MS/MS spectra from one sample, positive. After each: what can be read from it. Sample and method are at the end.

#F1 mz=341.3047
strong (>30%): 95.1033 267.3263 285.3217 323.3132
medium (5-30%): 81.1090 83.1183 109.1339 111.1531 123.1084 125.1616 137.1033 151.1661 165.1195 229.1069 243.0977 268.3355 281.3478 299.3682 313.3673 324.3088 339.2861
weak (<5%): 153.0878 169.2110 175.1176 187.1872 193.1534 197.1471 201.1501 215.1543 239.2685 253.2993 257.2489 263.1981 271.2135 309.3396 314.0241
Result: Composition C21H41O3+; not identified further. This scan alone may not settle the call. It comes off at 1399 s.

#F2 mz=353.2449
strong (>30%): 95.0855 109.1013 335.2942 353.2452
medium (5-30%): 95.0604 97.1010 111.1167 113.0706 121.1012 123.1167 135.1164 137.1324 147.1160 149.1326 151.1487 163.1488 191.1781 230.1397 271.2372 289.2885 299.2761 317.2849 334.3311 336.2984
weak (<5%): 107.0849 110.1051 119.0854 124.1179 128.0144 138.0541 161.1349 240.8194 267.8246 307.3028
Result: Ion formula probably C22H34NaO2+. Another ion of the same compound would help confirm this. It comes off at 1401 s.

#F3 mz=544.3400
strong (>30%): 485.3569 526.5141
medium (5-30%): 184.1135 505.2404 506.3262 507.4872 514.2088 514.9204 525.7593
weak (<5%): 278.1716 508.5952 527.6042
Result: Composition C26H52NNaO7P+; not identified further. This scan alone may not settle the call. Much of the strong signal is not assigned to this ion. It comes off at 1403 s.

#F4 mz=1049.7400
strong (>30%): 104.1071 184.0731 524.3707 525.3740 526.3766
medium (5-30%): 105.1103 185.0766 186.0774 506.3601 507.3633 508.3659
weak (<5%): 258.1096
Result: Ion formula probably C52H109N2O14P2+. The selected precursor is its M+2 isotope peak. It comes off at 1408 s.

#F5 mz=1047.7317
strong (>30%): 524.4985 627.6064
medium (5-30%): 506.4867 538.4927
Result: Ion formula probably C52H109N2O14P2+. Much of the strong signal is not assigned to this ion. It comes off at 1425 s.

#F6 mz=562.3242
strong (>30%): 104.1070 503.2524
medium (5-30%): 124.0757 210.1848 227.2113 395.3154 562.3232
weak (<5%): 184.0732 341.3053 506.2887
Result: Precursor loses C3H9N to 503.2524. Tentatively the lipid LPC 18:0 (C26H54NO7P, [M+K]+). It comes off at 1436 s.

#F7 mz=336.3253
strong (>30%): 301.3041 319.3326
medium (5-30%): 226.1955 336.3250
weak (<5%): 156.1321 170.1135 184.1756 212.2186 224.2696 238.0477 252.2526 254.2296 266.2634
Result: Composition C22H42NO+; not identified further. This scan alone may not settle the call. Much of the strong signal is not assigned to this ion. It comes off at 1437 s.

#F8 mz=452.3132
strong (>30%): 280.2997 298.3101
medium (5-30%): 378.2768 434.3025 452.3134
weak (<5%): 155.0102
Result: Precursor loses H2O to 434.3025. Tentatively the lipid LPE O-17:1 (C22H46NO6P, [M+H]+). It comes off at 1437 s.

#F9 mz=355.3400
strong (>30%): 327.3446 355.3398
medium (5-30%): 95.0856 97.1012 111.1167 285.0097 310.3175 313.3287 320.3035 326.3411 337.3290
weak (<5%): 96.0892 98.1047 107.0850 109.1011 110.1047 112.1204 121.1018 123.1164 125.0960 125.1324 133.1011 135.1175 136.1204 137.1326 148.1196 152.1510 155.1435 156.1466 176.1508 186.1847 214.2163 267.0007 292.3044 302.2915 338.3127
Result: Precursor loses H2O to 337.3290, CO to 327.3446, H2O + NH3 to 320.3035, C2H2O to 313.3287. Fragments with one fitting formula: 111.1167 C8H15+, 97.1012 C7H13+, 95.0856 C7H11+. No confident formula. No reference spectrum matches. It comes off at 1438 s.

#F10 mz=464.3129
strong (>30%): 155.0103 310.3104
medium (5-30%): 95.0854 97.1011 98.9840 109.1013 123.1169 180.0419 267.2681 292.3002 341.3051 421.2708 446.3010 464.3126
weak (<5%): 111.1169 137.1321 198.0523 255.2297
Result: Likely formula C23H46NO6P ([M+H]+, ion C23H47NO6P+). Class: Glycerophospholipids. It comes off at 1452 s.

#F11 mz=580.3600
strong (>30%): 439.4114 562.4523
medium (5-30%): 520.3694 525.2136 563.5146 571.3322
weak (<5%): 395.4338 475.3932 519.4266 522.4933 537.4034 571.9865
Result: Composition C28H55NO9P+; not identified further. This scan alone may not settle the call. Much of the strong signal is not assigned to this ion. It comes off at 1455 s.

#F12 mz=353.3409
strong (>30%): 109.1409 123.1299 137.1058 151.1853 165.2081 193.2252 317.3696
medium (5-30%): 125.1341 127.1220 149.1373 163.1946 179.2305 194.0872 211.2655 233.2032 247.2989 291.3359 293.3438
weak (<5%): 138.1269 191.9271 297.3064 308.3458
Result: Composition C23H45O2+; not identified further. This scan alone may not settle the call. Much of the strong signal is not assigned to this ion. It comes off at 1470 s.

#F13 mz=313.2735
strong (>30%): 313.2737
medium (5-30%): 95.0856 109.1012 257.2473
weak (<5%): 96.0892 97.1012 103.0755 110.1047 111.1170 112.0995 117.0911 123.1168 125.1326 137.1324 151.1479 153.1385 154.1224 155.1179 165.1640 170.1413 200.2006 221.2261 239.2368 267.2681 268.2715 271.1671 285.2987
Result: Probably MG 16:0, C19H38O4, as [M+H-H2O]+. It comes off at 1481 s.

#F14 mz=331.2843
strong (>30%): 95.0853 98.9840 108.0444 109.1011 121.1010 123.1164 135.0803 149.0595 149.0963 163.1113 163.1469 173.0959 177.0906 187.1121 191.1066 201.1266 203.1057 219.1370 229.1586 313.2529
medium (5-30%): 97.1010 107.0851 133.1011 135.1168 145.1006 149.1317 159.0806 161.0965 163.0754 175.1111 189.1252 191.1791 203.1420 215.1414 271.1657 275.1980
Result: Ion formula probably C19H39O4+. Another ion of the same compound would help confirm this. It comes off at 1483 s.

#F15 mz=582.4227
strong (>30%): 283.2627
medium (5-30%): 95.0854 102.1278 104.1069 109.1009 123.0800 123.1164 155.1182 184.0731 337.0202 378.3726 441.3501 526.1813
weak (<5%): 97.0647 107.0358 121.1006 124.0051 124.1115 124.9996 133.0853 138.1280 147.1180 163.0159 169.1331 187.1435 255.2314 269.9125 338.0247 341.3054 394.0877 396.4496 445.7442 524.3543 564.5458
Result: Fragments with one fitting formula: 109.1009 C8H13+, 104.1069 C5H14NO+, 95.0854 C7H11+. No confident formula. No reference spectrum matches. It comes off at 1489 s.

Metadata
Source: Mus musculus; MERS coronavirus
MS platform: LTQ Orbitrap Velos
Preparation in this study: MPLEx chloroform/methanol extraction of lung homogenate; lipid (organic) phase analysed by LC-MS/MS on an LTQ Orbitrap Velos, positive mode, HSS T3 column.
Method: lipidomics LC-MS/MS positive mode, LTQ Orbitrap Velos, HSS T3
Strain: C57BL/6J-hDPP4
Time: day 4
Material: lung
Treatment: icMERS-CoV MA1 infection, 5x10^6 pfu
Dose: 5x10^6 pfu
Study: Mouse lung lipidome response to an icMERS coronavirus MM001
